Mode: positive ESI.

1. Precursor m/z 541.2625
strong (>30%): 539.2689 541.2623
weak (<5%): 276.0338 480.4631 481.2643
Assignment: Best ion formula, uncertain: C22H46KO12+. A better scan would help confirm this. RT = 2.8 min

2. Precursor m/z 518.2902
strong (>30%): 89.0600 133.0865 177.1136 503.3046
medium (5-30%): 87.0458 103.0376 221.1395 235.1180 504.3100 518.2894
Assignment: By mass alone: 89.0600 C4H9O2+. Commonly read as 89.0600 (polyethylene glycol unit), though other structures fit. RT = 2.9 min

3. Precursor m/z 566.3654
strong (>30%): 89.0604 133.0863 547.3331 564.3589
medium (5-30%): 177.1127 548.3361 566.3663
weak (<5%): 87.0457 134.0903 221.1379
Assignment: By mass alone: 89.0604 C4H9O2+. Commonly read as 89.0604 (polyethylene glycol unit), though other structures fit. RT = 2.9 min

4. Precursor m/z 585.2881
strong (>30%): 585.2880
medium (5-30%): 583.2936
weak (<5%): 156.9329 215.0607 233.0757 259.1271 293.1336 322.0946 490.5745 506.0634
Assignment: Best ion formula, uncertain: C24H50KO13+. A better scan would help confirm this. RT = 2.9 min

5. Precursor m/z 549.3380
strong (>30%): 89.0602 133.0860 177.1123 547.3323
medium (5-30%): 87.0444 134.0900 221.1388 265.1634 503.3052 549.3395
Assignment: By mass alone: 89.0602 C4H9O2+, 87.0444 C4H7O2+. Commonly read as 89.0602 (polyethylene glycol unit), though other structures fit. RT = 2.9 min

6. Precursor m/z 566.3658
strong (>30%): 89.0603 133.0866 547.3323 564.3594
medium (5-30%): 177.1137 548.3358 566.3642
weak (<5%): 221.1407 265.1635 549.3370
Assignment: By mass alone: 89.0603 C4H9O2+. Commonly read as 89.0603 (polyethylene glycol unit), though other structures fit. RT = 2.9 min

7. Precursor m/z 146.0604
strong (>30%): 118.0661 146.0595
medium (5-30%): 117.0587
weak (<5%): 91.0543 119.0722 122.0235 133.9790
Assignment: Best ion formula, uncertain: C9H8NO+. A better scan would help confirm this. RT = 2.9 min

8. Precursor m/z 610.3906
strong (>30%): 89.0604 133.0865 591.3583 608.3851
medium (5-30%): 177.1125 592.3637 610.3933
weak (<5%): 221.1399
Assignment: By mass alone: 89.0604 C4H9O2+. Commonly read as 89.0604 (polyethylene glycol unit), though other structures fit. RT = 3.0 min

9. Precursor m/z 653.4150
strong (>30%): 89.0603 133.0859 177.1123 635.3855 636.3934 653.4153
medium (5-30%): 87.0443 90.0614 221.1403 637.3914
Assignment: By mass alone: 89.0603 C4H9O2+, 87.0443 C4H7O2+. Commonly read as 89.0603 (polyethylene glycol unit), though other structures fit. RT = 3.0 min

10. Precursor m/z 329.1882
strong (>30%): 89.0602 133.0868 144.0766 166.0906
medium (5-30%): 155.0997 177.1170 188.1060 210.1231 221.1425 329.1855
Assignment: Best ion formula, uncertain: C19H25N2O3+. A better scan would help confirm this. RT = 3.0 min

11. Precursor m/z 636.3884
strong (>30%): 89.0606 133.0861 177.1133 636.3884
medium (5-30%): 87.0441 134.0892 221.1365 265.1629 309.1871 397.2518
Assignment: By mass alone: 87.0441 C4H7O2+. RT = 3.0 min

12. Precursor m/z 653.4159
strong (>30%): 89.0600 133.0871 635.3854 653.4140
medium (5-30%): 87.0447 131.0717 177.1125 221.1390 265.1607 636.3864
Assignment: By mass alone: 89.0600 C4H9O2+, 87.0447 C4H7O2+. Commonly read as 89.0600 (polyethylene glycol unit), though other structures fit. RT = 3.1 min

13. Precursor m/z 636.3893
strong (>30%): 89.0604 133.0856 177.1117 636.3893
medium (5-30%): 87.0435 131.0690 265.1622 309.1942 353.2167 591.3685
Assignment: By mass alone: 89.0604 C4H9O2+, 87.0435 C4H7O2+. Commonly read as 89.0604 (polyethylene glycol unit), though other structures fit. RT = 3.1 min

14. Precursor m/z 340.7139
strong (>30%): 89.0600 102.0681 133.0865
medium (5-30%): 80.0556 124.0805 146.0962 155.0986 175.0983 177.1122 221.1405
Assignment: By mass alone: 89.0600 C4H9O2+. Commonly read as 89.0600 (polyethylene glycol unit), though other structures fit. RT = 3.1 min

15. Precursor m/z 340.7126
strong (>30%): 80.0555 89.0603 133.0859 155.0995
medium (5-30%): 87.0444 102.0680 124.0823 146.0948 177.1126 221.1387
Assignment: By mass alone: 89.0603 C4H9O2+, 87.0444 C4H7O2+. Commonly read as 89.0603 (polyethylene glycol unit), though other structures fit. RT = 3.1 min

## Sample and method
Sample origin: Homo sapiens
Acquired on: maXis
Study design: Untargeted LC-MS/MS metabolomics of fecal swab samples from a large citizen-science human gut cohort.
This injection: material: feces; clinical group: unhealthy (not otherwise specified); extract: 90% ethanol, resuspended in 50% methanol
Title: AmericanGut3K dataset
